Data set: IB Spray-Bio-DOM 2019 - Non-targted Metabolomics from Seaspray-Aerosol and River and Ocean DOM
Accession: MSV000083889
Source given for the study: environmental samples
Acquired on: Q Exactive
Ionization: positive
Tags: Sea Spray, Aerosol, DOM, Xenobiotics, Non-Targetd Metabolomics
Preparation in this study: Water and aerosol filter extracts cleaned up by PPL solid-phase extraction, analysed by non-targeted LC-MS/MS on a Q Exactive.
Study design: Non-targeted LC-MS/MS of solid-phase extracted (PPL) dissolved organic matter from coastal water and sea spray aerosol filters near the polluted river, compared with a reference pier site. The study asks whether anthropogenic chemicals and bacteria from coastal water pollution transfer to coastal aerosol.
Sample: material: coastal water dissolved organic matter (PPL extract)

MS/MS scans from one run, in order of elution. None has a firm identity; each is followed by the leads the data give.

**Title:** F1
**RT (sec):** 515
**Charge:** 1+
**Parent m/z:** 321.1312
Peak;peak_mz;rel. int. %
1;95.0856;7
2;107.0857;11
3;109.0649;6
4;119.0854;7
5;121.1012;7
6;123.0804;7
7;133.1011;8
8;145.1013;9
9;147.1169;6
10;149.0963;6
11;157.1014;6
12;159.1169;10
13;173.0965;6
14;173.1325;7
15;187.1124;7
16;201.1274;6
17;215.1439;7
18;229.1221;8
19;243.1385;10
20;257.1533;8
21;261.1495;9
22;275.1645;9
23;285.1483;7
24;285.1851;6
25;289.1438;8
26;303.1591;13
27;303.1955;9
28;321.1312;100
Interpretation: Tentative composition C15H22NaO6+.

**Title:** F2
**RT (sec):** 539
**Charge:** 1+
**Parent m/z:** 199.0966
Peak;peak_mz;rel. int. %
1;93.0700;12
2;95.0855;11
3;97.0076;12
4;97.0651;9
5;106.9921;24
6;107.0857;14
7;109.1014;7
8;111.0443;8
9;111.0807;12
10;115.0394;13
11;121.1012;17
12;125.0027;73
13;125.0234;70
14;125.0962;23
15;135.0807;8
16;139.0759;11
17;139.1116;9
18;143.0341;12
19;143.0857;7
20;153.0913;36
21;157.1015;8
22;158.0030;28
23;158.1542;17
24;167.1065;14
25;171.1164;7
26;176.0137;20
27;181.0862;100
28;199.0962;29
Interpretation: Neutral losses: H2O to 181.0862, CH2O2 to 153.0913, C4H8 to 143.0341, C2H2O3 to 125.0962. C10H15O4+; most likely C10H14O4 as [M+H]+. No structure assigned.

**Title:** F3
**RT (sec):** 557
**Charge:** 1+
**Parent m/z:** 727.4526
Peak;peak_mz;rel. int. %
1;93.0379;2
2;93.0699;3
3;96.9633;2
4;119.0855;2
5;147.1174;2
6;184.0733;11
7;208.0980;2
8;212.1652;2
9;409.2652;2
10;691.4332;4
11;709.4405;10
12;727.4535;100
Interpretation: Neutral losses: 2 H2O to 691.4332. By mass alone: 147.1174 C11H15+, 119.0855 C9H11+, 93.0699 C7H9+.

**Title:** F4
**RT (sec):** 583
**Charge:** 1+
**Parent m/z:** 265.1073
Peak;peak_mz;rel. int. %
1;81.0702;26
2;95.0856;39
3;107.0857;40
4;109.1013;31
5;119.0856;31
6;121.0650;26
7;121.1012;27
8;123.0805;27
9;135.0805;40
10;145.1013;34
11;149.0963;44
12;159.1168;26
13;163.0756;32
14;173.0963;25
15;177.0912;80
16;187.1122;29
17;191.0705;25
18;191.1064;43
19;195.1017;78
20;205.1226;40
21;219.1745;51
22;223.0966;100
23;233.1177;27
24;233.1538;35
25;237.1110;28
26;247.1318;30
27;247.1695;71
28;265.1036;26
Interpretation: Neutral losses: C2H2O to 223.0966, C2H2O3 to 191.1064. Tentative composition C14H17O5+.

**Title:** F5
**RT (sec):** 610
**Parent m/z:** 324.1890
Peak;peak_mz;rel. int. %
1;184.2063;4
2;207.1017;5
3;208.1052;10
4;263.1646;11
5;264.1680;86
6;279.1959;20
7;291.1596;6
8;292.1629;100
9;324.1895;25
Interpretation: Neutral losses: CH4O to 292.1629, C2H4O2 to 264.1680. Ion formula C18H27O5+; adduct and structure open. What was isolated is the M+1 isotope of that ion.

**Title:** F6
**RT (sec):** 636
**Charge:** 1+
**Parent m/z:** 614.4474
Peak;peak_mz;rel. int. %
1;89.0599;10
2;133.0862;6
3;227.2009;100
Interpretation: [M+NH4]+ of C30H60O11; probably CCCCCCCCCCCC(=O)OCCOCCOCCOCCOCCOCCOCCOCCOCCO or a near isomer. Class: Fatty Acyls.
Candidates for C30H60O11 [M+NH4]+, with the chance of each: CCCCCCCCCCCC(=O)OCCOCCOCCOCCOCCOCCOCCOCCOCCO 0.72; not listed 0.28

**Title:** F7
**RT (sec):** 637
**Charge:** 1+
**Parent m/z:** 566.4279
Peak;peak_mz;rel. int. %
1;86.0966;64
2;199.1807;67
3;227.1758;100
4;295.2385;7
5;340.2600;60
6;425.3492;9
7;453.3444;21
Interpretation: [M+H]+ of C30H55N5O5; a weak lead is Viscumamide, CCC(C)C1NC(=O)C(CC(C)C)NC(=O)C(C(C)CC)NC(=O)C(CC(C)C)NC(=O)C(CC(C)C)NC1=O or something close to it. Class: Carboxylic acids and derivatives.
Candidates for C30H55N5O5 [M+H]+, with the chance of each: CC(C)CC1NC(=O)C(CC(C)C)NC(=O)C(CC(C)C)NC(=O)C(CC(C)C)NC(=O)C(CC(C)C)NC1=O 0.19; Viscumamide, CCC(C)C1NC(=O)C(CC(C)C)NC(=O)C(C(C)CC)NC(=O)C(CC(C)C)NC(=O)C(CC(C)C)NC1=O 0.13; Clavatustide C, CCC(C)C1NC(=O)C(CC(C)C)NC(=O)C(CC(C)C)NC(=O)C(CC(C)C)NC(=O)C(C(C)CC)NC1=O 0.07; Cyclo-(L-Ile-Leu-Leu-Leu-Leu), CCC(C)C1NC(=O)C(CC(C)C)NC(=O)C(CC(C)C)NC(=O)C(CC(C)C)NC(=O)C(CC(C)C)NC1=O 0.07; not listed 0.54

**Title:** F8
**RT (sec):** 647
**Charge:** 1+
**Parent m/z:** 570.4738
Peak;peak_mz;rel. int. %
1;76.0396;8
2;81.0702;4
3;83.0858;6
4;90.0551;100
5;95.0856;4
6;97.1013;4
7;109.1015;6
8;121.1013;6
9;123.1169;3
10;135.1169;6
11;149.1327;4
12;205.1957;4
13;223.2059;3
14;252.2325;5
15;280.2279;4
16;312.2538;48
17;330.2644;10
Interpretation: C33H64NO6+; most likely C33H63NO6 as [M+H]+. No structure assigned.
Candidates for C33H63NO6 [M+H]+, with the chance of each: COC(=O)CNC(=O)CC(CCCCCCCCCC(C)C)OC(=O)CC(O)CCCCCCCCCC(C)C (in silico) 0.14; CC(C)CCCCCCCCCCC(CC(=O)NCC(=O)O)OC(=O)CC(O)CCCCCCCCCC(C)C (in silico) 0.03; not listed 0.83

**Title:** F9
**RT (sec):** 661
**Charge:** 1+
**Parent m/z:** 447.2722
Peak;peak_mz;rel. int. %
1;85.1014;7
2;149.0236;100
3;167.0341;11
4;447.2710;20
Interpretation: [M+Na]+ of C24H40O6; a weak lead is CCCCCCCCCc1ccc(OCCOCCOCCOCC(=O)OC)cc1 or something close to it. This ion alone may not settle the call.

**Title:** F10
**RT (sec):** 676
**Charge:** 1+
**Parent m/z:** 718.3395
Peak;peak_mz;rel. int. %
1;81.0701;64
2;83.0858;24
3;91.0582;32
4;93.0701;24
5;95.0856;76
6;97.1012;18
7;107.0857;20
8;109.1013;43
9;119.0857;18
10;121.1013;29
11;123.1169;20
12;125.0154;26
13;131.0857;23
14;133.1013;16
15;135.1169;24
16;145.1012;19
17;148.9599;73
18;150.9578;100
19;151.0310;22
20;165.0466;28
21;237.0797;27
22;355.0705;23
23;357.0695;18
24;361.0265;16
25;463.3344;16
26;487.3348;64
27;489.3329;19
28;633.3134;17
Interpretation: By mass alone: 121.1013 C9H13+, 109.1013 C8H13+, 95.0856 C7H11+, 83.0858 C6H11+, 81.0701 C6H9+.

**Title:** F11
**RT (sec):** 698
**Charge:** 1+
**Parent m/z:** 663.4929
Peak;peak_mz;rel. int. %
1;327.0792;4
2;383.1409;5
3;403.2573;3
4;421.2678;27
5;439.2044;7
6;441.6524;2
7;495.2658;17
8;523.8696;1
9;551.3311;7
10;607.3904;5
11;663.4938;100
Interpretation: [M+Na]+ of C36H68N2O7; a weak lead is Topostin D (D640), CCCCCCCCCCCCCC(CC(=O)NCC(=O)NC(CO)C(=O)O)OC(=O)CCCCCCCCCCCC(C)C or something close to it.

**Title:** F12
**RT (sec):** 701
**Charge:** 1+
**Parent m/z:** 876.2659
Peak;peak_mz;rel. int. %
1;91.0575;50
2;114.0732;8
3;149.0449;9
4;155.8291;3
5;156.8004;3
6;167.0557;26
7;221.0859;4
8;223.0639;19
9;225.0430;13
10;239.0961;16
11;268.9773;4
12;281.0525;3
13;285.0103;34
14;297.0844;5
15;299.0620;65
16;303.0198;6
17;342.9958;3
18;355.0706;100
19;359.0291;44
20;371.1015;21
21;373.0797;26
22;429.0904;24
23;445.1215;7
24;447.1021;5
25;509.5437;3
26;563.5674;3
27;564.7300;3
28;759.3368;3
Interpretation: Reads as siloxane background ion.

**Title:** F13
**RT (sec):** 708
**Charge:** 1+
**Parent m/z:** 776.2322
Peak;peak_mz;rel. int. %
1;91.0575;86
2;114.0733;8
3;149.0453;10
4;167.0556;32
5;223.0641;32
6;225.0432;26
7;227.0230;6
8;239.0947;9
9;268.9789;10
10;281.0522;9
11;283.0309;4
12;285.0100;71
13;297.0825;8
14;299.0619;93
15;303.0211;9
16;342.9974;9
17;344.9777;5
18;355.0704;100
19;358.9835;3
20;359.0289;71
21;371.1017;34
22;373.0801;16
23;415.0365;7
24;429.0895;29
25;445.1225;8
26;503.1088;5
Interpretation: Reads as siloxane background ion.

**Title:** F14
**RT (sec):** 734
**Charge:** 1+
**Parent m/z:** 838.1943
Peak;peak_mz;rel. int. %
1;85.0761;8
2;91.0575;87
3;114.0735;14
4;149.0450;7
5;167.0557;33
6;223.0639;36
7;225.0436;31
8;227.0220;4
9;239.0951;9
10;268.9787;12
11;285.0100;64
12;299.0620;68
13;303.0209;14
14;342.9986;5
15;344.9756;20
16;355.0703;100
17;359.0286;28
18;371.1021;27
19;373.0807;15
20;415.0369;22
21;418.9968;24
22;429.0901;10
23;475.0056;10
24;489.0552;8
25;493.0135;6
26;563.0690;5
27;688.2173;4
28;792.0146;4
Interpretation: Reads as siloxane background ion.

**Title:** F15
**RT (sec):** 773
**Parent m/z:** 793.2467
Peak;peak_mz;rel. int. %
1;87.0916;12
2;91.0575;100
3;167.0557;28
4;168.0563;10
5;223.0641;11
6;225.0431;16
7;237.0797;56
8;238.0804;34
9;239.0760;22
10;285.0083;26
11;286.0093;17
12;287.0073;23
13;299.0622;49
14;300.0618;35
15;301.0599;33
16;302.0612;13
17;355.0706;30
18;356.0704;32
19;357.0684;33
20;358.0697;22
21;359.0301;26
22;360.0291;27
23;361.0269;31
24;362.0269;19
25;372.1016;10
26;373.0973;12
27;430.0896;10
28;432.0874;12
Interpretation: By mass alone: 87.0916 C4H11N2+.
